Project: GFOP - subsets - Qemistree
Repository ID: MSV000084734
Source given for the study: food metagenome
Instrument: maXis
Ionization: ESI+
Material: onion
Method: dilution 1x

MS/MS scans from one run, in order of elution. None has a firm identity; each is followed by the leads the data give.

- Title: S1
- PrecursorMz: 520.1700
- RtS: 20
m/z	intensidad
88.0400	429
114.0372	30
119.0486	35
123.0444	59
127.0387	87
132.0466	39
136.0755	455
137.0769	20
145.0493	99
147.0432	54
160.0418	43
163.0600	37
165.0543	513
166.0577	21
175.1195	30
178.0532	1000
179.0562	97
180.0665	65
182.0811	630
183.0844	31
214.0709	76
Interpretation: Small ions: 123.0444 C7H7O2+, 88.0400 C3H6NO2+. No formula scored well. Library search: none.

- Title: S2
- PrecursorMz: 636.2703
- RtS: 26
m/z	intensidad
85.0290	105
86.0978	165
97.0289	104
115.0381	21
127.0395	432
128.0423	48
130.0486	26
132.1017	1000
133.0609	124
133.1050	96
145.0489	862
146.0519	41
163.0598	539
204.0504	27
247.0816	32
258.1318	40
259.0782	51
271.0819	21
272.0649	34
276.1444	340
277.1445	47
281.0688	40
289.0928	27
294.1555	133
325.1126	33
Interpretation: Small ions: 127.0395 C6H7O3+, 97.0289 C5H5O2+, 85.0290 C4H5O2+. No formula scored well. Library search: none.

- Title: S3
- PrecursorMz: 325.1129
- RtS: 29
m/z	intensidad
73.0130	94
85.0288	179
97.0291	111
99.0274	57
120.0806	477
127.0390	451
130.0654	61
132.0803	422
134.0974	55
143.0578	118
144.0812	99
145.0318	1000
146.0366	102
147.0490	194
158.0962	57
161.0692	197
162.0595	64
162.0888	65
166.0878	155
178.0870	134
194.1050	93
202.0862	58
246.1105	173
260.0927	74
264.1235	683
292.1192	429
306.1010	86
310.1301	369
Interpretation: Small ions: 158.0962 C11H12N+, 144.0812 C10H10N+, 132.0803 C9H10N+, 130.0654 C9H8N+, 120.0806 C8H10N+, 97.0291 C5H5O2+, 85.0288 C4H5O2+. Often a marker: 120.0806 (phenylalanine immonium); isomers are possible. No formula scored well. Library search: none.

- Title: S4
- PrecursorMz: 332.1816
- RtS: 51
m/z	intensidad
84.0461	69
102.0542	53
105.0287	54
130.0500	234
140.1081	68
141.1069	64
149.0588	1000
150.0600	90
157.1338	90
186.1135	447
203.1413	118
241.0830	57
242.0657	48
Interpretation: Tentative composition C14H26N3O6+. Class: Carboxylic acids and derivatives.
Peak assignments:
  m/z 102.0542 C4H8NO2+
  m/z 105.0287 C2H5N2O3+
  m/z 130.0500 C5H8NO3+
  m/z 157.1338 C8H17N2O+
  m/z 186.1135 C9H16NO3+
  m/z 203.1413 C12H17N3+•

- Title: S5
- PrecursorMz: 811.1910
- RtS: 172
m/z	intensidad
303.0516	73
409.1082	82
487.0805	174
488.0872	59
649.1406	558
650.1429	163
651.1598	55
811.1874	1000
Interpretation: Likely formula C33H40O22 ([M+Na]+, ion C33H40NaO22+).
Peak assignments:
  m/z 303.0516 C15H11O7+
  m/z 409.1082 C26H17O5+
  m/z 487.0805 C12H23O20+
  m/z 811.1874 precursor
Candidates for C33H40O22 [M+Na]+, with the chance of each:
  O=c1c(OC2OC(CO)C(O)C(O)C2O)c(-c2ccc(O)c(O)c2)oc2cc(OC3OC(COC4OC(CO)C(O)C(O)C4O)C(O)C(O)C3O)cc(O)c12: 0.06
  O=c1cc2oc(-c3cc(O)c(O)c(OC4OC(CO)C(O)C(O)C4O)c3)c(OC3OC(CO)C(O)C(O)C3O)cc-2c(OC2OC(CO)C(O)C(O)C2O)c1: 0.05
  other: 0.89

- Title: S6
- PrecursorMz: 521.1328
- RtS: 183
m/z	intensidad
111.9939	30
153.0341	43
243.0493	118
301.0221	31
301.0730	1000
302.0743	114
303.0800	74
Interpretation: Tentative composition C21H22N8NaO5S+.
Peak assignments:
  m/z 243.0493 C9H8N4NaO3+

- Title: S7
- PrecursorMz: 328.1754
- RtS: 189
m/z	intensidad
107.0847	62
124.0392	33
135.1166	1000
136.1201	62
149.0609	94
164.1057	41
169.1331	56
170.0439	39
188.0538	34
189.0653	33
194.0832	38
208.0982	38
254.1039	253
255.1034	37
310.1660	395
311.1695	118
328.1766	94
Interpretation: Tentative composition C16H26NO6+. This ion alone may not settle the call.
Peak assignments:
  m/z 107.0847 C8H11+
  m/z 135.1166 C10H15+
  m/z 310.1660 C16H24NO5+ (H2O lost)
  m/z 328.1766 precursor

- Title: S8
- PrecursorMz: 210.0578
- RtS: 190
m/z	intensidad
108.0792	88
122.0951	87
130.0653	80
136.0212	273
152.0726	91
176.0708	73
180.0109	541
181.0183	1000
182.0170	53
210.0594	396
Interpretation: Candidate ion formulas, none certain: C10H12NO2S+, score 0.83. If right, neutral C10H11NO2S, [M+H]+. If C10H12NO2S+: main product ions: 180.0109 C8H6NO2S+, 176.0708 C10H10NO2+, 136.0212 C7H6NS+, 130.0653 C9H8N+. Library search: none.

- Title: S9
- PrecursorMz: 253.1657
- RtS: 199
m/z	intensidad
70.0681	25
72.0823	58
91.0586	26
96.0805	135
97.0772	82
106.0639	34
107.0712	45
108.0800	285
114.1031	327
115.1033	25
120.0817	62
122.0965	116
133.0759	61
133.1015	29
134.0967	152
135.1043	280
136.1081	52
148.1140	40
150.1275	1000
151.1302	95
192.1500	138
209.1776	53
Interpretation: Candidate ion formulas, none certain: C12H21N4O2+, score 0.52. If C12H21N4O2+: main product ions: 192.1500 C11H18N3+, 150.1275 C10H16N+, 134.0967 C9H12N+, 133.0759 C8H9N2+, 122.0965 C8H12N+, 120.0817 C8H10N+, 114.1031 C5H12N3+, 108.0800 C7H10N+, 96.0805 C6H10N+. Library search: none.

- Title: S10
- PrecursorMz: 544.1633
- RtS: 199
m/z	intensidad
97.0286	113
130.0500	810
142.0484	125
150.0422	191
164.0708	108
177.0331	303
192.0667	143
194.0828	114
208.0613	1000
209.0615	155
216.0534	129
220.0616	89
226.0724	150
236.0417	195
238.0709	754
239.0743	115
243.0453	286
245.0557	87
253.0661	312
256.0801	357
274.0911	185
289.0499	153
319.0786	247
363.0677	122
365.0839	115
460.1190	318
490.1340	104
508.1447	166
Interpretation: Small ions: 130.0500 C5H8NO3+, 97.0286 C5H5O2+. No formula scored well. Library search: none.

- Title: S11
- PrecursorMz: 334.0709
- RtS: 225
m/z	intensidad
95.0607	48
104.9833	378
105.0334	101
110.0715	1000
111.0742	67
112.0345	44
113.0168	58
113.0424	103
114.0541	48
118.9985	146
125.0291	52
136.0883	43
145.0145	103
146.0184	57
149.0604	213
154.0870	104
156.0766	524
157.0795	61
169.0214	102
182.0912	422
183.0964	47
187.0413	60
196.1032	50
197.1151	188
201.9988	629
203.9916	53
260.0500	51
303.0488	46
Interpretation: Small ions: 156.0766 C6H10N3O2+, 154.0870 C8H12NO2+. Candidate ion formulas, none certain: C11H16N3O7S+, score 0.09. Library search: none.

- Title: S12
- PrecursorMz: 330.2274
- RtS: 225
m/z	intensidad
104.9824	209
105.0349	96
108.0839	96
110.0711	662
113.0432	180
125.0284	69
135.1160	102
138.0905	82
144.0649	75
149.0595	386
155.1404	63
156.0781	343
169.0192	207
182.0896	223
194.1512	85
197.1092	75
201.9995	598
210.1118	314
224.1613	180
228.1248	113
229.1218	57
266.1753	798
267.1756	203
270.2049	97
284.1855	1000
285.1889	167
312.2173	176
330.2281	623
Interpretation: Tentative composition C17H32NO5+.
Peak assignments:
  m/z 104.9824 C2HO5+
  m/z 135.1160 C10H15+
  m/z 138.0905 C8H12NO+
  m/z 144.0649 C6H10NO3+
  m/z 149.0595 C9H9O2+
  m/z 266.1753 C15H24NO3+ (C2H8O2 lost)
  m/z 284.1855 C15H26NO4+ (C2H6O lost)
  m/z 312.2173 C17H30NO4+ (H2O lost)
  m/z 330.2281 precursor
Candidates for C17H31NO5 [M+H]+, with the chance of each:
  CCOC1OC(C(=O)NCCOC)=CC(C(C)C)C1CCCO: 0.05
  diethyl 2-acetamido-2-octylpropanedioate, CCCCCCCCC(NC(C)=O)(C(=O)OCC)C(=O)OCC: 0.05
  other: 0.90

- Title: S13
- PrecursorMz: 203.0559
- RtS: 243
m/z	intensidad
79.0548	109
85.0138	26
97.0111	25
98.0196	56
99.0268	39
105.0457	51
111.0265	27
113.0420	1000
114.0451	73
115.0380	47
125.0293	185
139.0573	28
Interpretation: Tentative composition C8H11O6+. Possibly formed in the source. Some main peaks are unassigned, so the spectrum may be mixed.

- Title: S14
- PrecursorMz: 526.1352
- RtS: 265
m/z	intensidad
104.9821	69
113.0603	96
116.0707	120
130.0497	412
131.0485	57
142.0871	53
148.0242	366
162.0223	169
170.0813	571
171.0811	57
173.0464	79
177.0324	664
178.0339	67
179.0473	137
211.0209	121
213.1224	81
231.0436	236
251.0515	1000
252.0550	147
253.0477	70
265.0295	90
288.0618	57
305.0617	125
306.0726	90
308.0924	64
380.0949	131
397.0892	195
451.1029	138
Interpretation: Neutral losses: C2H5NO2 to 451.1029. Small ions: 142.0871 C7H12NO2+, 130.0497 C5H8NO3+, 116.0707 C5H10NO2+, 113.0603 C6H9O2+. No formula scored well. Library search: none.

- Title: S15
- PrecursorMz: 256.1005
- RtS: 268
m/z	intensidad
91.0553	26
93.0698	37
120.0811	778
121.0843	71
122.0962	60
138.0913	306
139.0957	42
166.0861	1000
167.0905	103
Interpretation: Candidate ion formulas, none certain: C12H18NO3S+, score 0.68. If right, neutral C12H17NO3S, [M+H]+. If C12H18NO3S+: main product ions: 166.0861 C9H12NO2+, 138.0913 C8H12NO+, 122.0962 C8H12N+, 120.0811 C8H10N+. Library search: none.

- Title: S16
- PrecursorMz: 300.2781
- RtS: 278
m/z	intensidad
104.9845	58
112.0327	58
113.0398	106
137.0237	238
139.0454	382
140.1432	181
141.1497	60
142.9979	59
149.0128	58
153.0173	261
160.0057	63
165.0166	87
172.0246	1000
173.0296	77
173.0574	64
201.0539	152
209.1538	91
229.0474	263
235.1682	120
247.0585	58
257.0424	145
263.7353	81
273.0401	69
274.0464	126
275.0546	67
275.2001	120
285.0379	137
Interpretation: No formula scored well. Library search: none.

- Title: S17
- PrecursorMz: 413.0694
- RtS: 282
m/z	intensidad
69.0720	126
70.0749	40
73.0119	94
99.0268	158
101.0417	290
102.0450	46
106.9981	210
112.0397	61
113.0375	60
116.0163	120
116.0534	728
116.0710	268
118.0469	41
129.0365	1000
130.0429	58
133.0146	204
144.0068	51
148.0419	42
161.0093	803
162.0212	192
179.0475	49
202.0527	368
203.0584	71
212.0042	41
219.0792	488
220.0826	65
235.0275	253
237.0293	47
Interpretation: Small ions: 116.0710 C5H10NO2+, 112.0397 C5H6NO2+. Candidate ion formulas, none certain: C13H21N2O9S2+, score 0.10. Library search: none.

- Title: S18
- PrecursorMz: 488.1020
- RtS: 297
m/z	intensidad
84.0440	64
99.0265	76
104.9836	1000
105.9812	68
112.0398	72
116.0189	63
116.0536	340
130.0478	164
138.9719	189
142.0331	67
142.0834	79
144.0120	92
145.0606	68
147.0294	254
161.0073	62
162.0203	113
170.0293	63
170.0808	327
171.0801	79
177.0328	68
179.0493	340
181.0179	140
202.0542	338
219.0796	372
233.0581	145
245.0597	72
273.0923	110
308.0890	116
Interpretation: Small ions: 145.0606 C5H9N2O3+, 112.0398 C5H6NO2+, 84.0440 C4H6NO+. No formula scored well. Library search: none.

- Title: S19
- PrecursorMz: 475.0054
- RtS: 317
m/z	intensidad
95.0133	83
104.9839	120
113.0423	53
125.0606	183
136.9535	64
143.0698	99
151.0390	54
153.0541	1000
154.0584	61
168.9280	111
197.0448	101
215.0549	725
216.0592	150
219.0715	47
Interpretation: Small ions: 125.0606 C7H9O2+, 95.0133 C5H3O2+. No formula scored well. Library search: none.
